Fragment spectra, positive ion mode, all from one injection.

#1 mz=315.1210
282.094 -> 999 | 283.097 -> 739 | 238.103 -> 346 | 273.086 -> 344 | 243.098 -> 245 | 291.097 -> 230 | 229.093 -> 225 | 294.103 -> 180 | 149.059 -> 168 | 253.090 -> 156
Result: Tentative composition C18H19O5+. A better scan would help confirm this. Some main peaks are unassigned, so the spectrum may be mixed. Retention time: 4.7 min.

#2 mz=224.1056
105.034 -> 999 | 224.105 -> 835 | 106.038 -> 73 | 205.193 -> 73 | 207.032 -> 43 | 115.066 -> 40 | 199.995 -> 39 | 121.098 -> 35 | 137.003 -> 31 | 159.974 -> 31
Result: The ion is C15H14NO+. A better scan would help confirm this. Retention time: 4.7 min.

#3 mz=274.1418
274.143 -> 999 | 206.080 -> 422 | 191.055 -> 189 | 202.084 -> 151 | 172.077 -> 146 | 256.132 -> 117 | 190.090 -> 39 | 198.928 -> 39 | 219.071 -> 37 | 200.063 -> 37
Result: Tentative composition C16H20NO3+. A better scan would help confirm this. Retention time: 4.7 min.
Possible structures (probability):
Orijanone, COc1c(CC(=O)C(C)C)c(=O)n(C)c2ccccc12 as [M+H]+ (0.07)
Edulinine, COc1c(CC(O)C(C)(C)O)c(=O)n(C)c2ccccc12 as [M+H-H2O]+ (0.05)
something else (0.88)

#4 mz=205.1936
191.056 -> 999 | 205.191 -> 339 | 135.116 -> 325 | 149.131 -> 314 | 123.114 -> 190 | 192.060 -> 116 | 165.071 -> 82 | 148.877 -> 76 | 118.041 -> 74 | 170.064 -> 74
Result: Neutral losses: C4H8 to 149.131. The ion is C15H25+. A better scan would help confirm this. Some main peaks are unassigned, so the spectrum may be mixed. Retention time: 4.7 min.

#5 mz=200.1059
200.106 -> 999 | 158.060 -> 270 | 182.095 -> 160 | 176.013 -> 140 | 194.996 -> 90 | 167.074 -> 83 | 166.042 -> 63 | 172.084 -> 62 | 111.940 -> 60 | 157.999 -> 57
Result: Neutral losses: H2O to 182.095. Tentative composition C13H14NO+. Retention time: 4.8 min.

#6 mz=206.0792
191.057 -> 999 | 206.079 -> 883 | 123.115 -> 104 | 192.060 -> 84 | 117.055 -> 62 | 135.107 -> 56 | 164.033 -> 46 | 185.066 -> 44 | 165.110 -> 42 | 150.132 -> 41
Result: Ion C11H12NO3+, likely [M+H]+ of C11H11NO3; structure open. A better scan would help confirm this. Retention time: 4.8 min.

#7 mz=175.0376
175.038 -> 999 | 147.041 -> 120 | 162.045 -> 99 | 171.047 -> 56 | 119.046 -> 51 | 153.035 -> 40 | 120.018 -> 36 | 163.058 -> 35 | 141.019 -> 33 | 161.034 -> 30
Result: Neutral losses: CO to 147.041. Tentative composition C10H7O3+. A better scan would help confirm this. Retention time: 4.8 min.

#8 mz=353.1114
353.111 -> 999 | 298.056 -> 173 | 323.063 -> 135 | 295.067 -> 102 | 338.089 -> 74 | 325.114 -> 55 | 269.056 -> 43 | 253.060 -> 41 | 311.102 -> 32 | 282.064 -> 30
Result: Neutral losses: CO to 325.114. Formula candidates: C19H17N2O5+ (77% of fragment height). Retention time: 4.8 min.

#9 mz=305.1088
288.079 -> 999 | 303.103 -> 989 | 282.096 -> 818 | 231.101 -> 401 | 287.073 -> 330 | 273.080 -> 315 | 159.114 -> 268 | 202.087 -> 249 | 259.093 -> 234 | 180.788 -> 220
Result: Neutral losses: NH3 to 288.079, CH4O to 273.080. Retention time: 4.9 min.

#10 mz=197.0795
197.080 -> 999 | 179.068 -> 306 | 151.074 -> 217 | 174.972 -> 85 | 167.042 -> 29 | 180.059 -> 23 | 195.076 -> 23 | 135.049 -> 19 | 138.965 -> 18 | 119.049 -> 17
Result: Neutral losses: H2O to 179.068. Fragment formulas: 179.068 C10H11O3+, 151.074 C9H11O2+, 119.049 C8H7O+. Ion C10H13O4+, likely [M+H]+ of C10H12O4; structure open. Retention time: 4.9 min.
Possible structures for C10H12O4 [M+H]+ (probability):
Xanthoxylin, COc1cc(O)c(C(C)=O)c(OC)c1 (0.34)
6-[(E)-3-hydroxyprop-1-enyl]-4-methoxy-5-methylpyran-2-one, COc1cc(=O)oc(C=CCO)c1C (0.08)
Hydroxypestalopyrone, COc1cc(C(C)=CCO)oc(=O)c1 (0.03)
CC=C(CO)c1cc(OC)cc(=O)o1 (in silico) (0.03)
something else (0.52)

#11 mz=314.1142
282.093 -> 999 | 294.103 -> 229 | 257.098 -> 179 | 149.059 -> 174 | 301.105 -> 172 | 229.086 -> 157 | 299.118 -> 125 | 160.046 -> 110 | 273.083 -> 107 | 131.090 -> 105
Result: Tentative composition C15H21ClNO4+. A better scan would help confirm this. Some main peaks are unassigned, so the spectrum may be mixed. Retention time: 4.9 min.

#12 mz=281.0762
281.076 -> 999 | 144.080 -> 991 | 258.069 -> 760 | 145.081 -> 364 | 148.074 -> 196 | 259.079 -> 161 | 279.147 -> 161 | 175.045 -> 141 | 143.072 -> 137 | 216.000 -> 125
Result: Tentative composition C15H14NaO4+. Another ion of the same compound would help confirm this. Some main peaks are unassigned, so the spectrum may be mixed. Retention time: 4.9 min.

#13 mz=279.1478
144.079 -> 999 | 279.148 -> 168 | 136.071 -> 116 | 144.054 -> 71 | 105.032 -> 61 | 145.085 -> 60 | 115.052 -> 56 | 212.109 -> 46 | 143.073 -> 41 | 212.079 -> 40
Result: Ion C18H19N2O+, likely [M+H]+ of C18H18N2O; structure open. A better scan would help confirm this. Retention time: 4.9 min.
Possible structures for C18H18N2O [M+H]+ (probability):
N-[2-(1H-indol-3-yl)ethyl]-2-phenylacetamide, O=C(Cc1ccccc1)NCCc1c[nH]c2ccccc12 (0.15)
something else (0.85)

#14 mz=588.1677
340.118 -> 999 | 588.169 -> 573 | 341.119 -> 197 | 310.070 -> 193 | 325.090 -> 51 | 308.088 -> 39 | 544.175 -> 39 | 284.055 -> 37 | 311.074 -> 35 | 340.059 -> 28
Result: Fragments: 340.118 C19H18NO5+, 325.090 C15H17O8+, 310.070 C17H12NO5+. Ion C28H30NO13+, likely [M+H]+ of C28H29NO13; structure open. Retention time: 4.9 min.

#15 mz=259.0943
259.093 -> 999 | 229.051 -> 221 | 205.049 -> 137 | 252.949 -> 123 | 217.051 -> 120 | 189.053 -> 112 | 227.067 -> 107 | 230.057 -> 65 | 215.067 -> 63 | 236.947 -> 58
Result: Neutral losses: CH4O to 227.067. The ion is C15H15O4+. A better scan would help confirm this. Retention time: 5.0 min.

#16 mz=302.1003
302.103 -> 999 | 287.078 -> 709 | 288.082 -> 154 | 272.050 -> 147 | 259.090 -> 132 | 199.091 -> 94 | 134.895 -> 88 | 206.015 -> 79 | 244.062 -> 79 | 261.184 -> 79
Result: The ion is C16H16NO5+. A better scan would help confirm this. Retention time: 5.0 min.

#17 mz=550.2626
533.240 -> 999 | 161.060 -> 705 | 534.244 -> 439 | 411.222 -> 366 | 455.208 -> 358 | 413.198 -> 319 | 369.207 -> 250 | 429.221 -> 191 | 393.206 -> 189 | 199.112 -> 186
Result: No annotation. Retention time: 5.0 min.

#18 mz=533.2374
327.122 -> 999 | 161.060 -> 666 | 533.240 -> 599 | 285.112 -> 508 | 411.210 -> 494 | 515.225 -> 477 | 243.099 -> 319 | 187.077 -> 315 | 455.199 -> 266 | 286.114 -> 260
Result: Neutral losses: H2O to 515.225. Retention time: 5.1 min.

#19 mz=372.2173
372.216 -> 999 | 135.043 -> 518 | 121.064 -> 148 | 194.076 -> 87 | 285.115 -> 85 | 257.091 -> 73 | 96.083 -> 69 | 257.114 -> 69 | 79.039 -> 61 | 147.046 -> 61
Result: Assigned ions: 257.114 C16H17O3+, 135.043 C8H7O2+, 121.064 C8H9O+, 79.039 C2H7O3+. Tentative composition C22H30NO4+. Retention time: 5.1 min.

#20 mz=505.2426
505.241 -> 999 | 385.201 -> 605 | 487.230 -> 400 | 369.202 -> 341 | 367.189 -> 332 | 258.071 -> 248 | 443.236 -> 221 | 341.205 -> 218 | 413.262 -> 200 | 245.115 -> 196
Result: Neutral losses: H2O to 487.230. Fragments: 487.230 C27H35O8+, 443.236 C26H35O6+, 385.201 C23H29O5+, 369.202 C23H29O4+, 367.189 C23H27O4+, 245.115 C15H17O3+. Tentative composition C27H37O9+. Retention time: 5.1 min.

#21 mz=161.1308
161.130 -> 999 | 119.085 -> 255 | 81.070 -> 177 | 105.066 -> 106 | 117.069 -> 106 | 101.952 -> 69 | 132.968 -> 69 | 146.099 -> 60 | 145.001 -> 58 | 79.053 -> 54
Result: Tentative composition C12H17+. A better scan would help confirm this. Retention time: 5.1 min.

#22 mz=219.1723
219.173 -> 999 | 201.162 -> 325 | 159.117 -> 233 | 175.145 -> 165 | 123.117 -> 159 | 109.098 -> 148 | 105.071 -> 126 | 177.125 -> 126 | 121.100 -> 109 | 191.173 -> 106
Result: Neutral losses: C3H6 to 177.125. Fragment formulas: 201.162 C15H21+, 159.117 C12H15+, 123.117 C9H15+. Tentative composition C15H23O+. Retention time: 5.1 min.

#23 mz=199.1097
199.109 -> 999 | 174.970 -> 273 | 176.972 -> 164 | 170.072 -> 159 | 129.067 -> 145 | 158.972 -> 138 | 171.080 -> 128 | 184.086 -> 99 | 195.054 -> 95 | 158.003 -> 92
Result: The ion is C14H15O+. A better scan would help confirm this. Retention time: 5.1 min.

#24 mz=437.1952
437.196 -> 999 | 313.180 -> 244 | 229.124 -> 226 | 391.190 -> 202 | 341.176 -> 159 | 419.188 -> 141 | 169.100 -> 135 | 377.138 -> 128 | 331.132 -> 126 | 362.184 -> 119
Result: Main product ions: 391.190 C25H27O4+, 169.100 C13H13+. Tentative composition C26H29O6+. Retention time: 5.1 min.

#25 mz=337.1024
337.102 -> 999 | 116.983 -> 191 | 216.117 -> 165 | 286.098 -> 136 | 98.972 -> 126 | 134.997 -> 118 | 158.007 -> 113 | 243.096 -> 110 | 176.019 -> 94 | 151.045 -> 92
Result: Tentative composition C18H18NaO5+. Another ion of the same compound would help confirm this. Retention time: 5.2 min.

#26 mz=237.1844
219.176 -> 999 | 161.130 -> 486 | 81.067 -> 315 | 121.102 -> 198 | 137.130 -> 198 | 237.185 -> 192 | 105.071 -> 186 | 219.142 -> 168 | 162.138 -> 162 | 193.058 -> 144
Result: Fragment formulas: 161.130 C12H17+, 137.130 C10H17+. Ion C15H25O2+, likely [M+H]+ of C15H24O2; structure open. Retention time: 5.2 min.

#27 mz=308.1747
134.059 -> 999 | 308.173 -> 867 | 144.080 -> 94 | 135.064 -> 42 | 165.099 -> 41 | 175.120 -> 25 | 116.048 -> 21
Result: Main product ions: 144.080 C10H10N+, 134.059 C8H8NO+. [M+H]+ of C19H21N3O, probably Evodiamide, CNc1ccccc1C(=O)N(C)CCc1c[nH]c2ccccc12. Retention time: 5.2 min.
Possible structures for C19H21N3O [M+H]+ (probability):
Evodiamide, CNc1ccccc1C(=O)N(C)CCc1c[nH]c2ccccc12 (0.74)
something else (0.26)

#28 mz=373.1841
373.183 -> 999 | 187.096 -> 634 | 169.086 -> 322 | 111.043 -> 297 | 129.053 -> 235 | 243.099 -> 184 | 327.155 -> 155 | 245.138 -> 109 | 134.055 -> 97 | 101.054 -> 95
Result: The ion is C18H29O8+. A better scan would help confirm this. Retention time: 5.2 min.

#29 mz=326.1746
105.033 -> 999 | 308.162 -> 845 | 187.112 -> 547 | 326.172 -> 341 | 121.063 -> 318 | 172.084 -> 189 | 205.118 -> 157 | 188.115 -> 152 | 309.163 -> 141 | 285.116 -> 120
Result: Neutral losses: H2O to 308.162. Assigned ions: 308.162 C20H22NO2+, 187.112 C13H15O+, 105.033 C7H5O+. Ion C20H24NO3+, likely [M+H]+ of C20H23NO3; structure open. Retention time: 5.3 min.

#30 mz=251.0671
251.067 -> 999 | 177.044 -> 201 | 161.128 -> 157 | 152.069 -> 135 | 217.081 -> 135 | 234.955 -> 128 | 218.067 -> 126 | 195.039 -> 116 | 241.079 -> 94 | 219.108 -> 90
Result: Tentative composition C14H12NaO3+. A better scan would help confirm this. Retention time: 5.4 min.

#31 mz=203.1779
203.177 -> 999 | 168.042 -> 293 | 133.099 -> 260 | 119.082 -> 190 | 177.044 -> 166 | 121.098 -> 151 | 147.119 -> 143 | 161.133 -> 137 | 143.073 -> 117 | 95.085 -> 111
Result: The ion is C15H23+. A better scan would help confirm this. Retention time: 5.4 min.

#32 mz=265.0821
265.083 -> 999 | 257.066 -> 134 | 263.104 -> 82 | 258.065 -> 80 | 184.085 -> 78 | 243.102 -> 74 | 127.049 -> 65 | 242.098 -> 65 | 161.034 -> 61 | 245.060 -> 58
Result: The ion is C15H14NaO3+. Another ion of the same compound would help confirm this. Retention time: 5.4 min.

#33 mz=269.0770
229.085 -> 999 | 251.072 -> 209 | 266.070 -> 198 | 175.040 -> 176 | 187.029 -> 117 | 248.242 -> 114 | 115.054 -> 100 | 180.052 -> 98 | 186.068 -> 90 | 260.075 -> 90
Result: Tentative composition C14H14NaO4+. A better scan would help confirm this. Retention time: 5.5 min.

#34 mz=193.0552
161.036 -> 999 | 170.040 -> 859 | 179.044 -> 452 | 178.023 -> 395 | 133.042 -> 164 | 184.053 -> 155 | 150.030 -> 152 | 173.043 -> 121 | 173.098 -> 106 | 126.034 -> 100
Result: Probably not a sample metabolite as such: calcium adduct ion, CaC6H17O2S+. Retention time: 5.5 min.

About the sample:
Sample origin: Citrus sinensis
MS platform: maXis 4G
Preparation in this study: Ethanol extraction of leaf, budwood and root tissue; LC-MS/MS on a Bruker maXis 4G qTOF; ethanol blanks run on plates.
Material: Budwood
Strain: Valencia scion
Disease rating: 3
Setting: orchard grove
Genotype: rootstock Swingle
Extract: ethanol
Project: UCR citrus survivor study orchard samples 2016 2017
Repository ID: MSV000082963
